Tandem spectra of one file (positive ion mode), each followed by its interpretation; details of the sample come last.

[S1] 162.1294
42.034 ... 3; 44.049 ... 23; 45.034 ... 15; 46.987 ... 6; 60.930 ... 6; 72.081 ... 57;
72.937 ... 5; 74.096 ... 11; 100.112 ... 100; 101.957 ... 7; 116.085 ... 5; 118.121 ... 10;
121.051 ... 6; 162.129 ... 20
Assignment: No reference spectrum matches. No formula scored well. Fragments with one fitting formula: 100.112 C6H14N+, 74.096 C4H12N+, 44.049 C2H6N+.

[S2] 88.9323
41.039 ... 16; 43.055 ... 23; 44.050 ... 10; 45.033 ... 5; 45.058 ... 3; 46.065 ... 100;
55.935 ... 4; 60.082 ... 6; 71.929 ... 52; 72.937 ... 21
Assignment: Likely iron adduct ion: FeHO2+. (p = 0.97).

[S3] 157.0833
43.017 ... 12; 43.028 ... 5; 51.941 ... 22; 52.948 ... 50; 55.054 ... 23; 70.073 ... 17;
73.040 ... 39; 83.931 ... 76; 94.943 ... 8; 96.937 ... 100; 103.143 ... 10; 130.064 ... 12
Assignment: Likely inorganic or metal-containing ion. (p = 0.80).

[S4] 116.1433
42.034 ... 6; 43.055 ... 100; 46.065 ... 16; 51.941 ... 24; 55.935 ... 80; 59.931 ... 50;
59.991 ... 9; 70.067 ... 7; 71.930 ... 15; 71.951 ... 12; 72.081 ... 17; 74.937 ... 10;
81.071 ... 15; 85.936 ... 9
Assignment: Likely formula C7H17N ([M+H]+, ion C7H18N+). Some main peaks are unassigned, so the spectrum may be mixed.

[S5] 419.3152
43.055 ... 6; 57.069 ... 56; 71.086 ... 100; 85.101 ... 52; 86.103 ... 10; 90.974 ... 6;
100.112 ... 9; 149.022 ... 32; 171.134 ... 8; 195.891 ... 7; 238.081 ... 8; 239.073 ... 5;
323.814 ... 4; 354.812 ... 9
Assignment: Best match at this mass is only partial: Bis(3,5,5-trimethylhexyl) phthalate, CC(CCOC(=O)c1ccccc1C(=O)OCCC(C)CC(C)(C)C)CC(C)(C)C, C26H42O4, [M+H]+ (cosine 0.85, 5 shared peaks). Candidate ion formulas, none certain: C26H43O4+ (score 0.78, explains 52%). If right, neutral C26H42O4, [M+H]+. Under C26H43O4+: fragment formulas: 149.022 C8H5O3+, 85.101 C6H13+, 71.086 C5H11+, 57.069 C4H9+, 43.055 C3H7+.

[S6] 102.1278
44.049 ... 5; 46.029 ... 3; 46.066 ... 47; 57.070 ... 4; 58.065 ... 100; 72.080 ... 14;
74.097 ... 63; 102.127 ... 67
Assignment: [M+H]+ of C6H15N, probably Triethylamine, CCN(CC)CC. Likely class: Organonitrogen compounds. (p = 0.80).
Candidates for C6H15N [M+H]+, with the chance of each: Triethylamine, CCN(CC)CC, p=0.80; none of these, p=0.20
Peaks: 102.127 C6H16N+ precursor; 74.097 C4H12N+; 72.080 C4H10N+; 58.065 C3H8N+; 57.070 C4H9+; 46.066 C2H8N+; 44.049 C2H6N+

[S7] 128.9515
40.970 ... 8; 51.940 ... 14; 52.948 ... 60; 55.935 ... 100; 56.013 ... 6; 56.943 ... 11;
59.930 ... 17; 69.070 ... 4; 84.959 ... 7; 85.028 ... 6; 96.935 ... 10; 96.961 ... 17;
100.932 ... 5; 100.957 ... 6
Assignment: Likely inorganic or metal-containing ion. (p = 0.80).

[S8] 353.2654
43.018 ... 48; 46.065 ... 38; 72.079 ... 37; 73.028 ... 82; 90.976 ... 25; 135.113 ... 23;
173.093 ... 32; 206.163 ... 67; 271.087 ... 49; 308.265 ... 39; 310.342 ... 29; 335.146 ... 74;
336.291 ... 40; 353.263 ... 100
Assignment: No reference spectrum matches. No formula scored well. Fragments with one fitting formula: 73.028 C3H5O2+, 46.065 C2H8N+, 43.018 C2H3O+.

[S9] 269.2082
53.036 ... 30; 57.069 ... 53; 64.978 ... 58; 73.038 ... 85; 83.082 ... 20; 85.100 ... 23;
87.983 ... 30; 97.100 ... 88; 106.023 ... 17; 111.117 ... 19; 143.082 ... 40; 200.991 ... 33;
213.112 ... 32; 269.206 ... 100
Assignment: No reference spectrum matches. No formula scored well. Fragments with one fitting formula: 57.069 C4H9+.

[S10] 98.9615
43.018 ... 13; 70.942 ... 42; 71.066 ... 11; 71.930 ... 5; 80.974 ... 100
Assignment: Likely inorganic or metal-containing ion. (p = 0.80).

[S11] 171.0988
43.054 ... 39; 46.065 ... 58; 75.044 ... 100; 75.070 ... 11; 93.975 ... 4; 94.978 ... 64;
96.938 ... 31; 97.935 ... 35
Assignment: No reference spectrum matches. No formula scored well. Fragments with one fitting formula: 75.044 C3H7O2+, 46.065 C2H8N+, 43.054 C3H7+.

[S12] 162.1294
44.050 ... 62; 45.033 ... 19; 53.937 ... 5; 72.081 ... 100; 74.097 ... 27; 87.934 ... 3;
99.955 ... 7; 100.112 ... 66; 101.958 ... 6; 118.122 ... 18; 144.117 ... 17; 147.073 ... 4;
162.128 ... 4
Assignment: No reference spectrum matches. No formula scored well. Fragments with one fitting formula: 100.112 C6H14N+, 74.097 C4H12N+, 44.050 C2H6N+.

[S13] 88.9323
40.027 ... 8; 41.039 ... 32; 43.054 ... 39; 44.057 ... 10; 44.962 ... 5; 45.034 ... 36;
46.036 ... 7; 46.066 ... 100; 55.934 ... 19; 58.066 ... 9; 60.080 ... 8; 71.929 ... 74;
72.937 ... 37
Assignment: Likely iron adduct ion: FeHO2+. (p = 0.97).

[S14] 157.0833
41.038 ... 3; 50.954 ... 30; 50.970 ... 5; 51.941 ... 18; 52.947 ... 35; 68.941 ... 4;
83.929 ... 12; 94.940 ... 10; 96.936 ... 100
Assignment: Likely inorganic or metal-containing ion. (p = 0.80).

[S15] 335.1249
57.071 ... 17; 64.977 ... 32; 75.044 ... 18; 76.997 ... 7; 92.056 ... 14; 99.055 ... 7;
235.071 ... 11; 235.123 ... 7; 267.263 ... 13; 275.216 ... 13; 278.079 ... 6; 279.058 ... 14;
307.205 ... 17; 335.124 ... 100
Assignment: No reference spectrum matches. No formula scored well. Fragments with one fitting formula: 99.055 C4H7N2O+, 75.044 C3H7O2+, 57.071 C4H9+.

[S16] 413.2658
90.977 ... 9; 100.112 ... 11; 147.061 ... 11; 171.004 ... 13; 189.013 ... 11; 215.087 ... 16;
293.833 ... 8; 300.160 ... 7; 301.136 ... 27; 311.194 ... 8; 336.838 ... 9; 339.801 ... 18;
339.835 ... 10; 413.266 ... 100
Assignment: Best ion formula, uncertain: C24H38NaO4+.

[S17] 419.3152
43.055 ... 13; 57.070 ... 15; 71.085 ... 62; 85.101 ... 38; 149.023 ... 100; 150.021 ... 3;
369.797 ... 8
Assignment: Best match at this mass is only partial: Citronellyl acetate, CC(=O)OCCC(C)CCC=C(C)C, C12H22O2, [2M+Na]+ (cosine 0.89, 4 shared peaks). Candidate ion formulas, none certain: C26H43O4+ (score 0.83, explains 62%). If right, neutral C26H42O4, [M+H]+. Under C26H43O4+: fragment formulas: 149.023 C8H5O3+, 85.101 C6H13+, 71.085 C5H11+, 57.070 C4H9+, 43.055 C3H7+.

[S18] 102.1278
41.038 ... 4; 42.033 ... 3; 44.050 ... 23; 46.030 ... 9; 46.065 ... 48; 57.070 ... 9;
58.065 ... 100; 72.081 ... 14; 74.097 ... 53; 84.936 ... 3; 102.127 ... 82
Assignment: [M+H]+ of C6H15N, probably Triethylamine, CCN(CC)CC. Likely class: Organonitrogen compounds. (p = 0.80).
Candidates for C6H15N [M+H]+, with the chance of each: Triethylamine, CCN(CC)CC, p=0.80; none of these, p=0.20
Peaks: 102.127 C6H16N+ precursor; 74.097 C4H12N+; 72.081 C4H10N+; 58.065 C3H8N+; 57.070 C4H9+; 46.065 C2H8N+; 44.050 C2H6N+; 41.038 C3H5+

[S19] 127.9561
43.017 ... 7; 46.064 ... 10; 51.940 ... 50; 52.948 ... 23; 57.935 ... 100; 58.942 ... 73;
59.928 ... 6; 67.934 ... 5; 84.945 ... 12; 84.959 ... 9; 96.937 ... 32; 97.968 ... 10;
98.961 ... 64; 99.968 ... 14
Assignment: Likely inorganic or metal-containing ion. (p = 0.80).

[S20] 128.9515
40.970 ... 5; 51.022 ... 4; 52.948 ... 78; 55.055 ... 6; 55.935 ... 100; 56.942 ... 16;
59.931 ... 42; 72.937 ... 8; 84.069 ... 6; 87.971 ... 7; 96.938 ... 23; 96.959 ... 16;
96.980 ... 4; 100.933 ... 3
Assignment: Likely inorganic or metal-containing ion. (p = 0.80).

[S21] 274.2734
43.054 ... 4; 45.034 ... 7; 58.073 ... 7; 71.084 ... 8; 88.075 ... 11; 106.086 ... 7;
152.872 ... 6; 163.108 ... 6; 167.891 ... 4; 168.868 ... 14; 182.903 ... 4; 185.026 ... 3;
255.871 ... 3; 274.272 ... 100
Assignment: Ion formula C16H36NO2+; adduct and structure open.

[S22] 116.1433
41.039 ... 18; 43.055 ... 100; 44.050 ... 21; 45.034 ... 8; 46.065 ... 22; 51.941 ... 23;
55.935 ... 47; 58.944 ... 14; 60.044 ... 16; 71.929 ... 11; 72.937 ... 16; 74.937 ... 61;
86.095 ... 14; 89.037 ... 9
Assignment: Likely formula C7H17N ([M+H]+, ion C7H18N+). Some main peaks are unassigned, so the spectrum may be mixed.

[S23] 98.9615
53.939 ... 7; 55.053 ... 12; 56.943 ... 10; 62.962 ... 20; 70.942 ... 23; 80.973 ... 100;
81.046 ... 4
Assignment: Likely inorganic or metal-containing ion. (p = 0.80).

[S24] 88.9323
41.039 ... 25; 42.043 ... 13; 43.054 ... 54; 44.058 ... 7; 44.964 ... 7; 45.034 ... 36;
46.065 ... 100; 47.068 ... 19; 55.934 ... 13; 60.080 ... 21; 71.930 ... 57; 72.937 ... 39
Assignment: Likely iron adduct ion: FeHO2+. (p = 0.97).

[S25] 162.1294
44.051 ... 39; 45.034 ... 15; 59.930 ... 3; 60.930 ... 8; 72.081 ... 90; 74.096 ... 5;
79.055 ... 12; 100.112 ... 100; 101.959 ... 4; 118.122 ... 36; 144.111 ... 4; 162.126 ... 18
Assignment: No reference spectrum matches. No formula scored well. Fragments with one fitting formula: 100.112 C6H14N+, 79.055 C6H7+, 74.096 C4H12N+, 72.081 C4H10N+.

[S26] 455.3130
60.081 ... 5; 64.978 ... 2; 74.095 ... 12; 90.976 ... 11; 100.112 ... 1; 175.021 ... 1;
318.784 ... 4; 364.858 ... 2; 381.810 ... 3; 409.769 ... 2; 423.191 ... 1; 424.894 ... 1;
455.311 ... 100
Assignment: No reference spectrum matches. No formula scored well. Fragments with one fitting formula: 100.112 C6H14N+, 60.081 C3H10N+.

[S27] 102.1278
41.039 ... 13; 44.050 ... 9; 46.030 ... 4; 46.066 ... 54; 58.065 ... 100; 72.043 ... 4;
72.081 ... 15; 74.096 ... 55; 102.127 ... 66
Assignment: [M+H]+ of C6H15N, probably Triethylamine, CCN(CC)CC. Likely class: Organonitrogen compounds. (p = 0.80).
Candidates for C6H15N [M+H]+, with the chance of each: Triethylamine, CCN(CC)CC, p=0.80; none of these, p=0.20
Peaks: 102.127 C6H16N+ precursor; 74.096 C4H12N+; 72.081 C4H10N+; 58.065 C3H8N+; 46.066 C2H8N+; 44.050 C2H6N+; 41.039 C3H5+

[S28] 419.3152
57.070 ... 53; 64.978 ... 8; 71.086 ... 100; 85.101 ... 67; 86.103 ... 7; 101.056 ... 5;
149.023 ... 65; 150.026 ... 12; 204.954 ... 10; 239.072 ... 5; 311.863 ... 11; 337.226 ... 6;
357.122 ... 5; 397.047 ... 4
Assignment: Best ion formula, uncertain: C26H43O4+. This spectrum alone may not be enough to confirm it. (p = 0.77).
Peaks: 149.023 C8H5O3+; 85.101 C6H13+; 57.070 C4H9+

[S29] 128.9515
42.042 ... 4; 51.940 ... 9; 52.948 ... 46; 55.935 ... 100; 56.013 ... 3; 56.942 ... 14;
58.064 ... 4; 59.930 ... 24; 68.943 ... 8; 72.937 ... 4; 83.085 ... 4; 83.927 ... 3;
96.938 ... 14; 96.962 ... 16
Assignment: Likely inorganic or metal-containing ion. (p = 0.80).

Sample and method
Species: Homo sapiens
MS platform: 6545 Q-TOF LC/MS
Data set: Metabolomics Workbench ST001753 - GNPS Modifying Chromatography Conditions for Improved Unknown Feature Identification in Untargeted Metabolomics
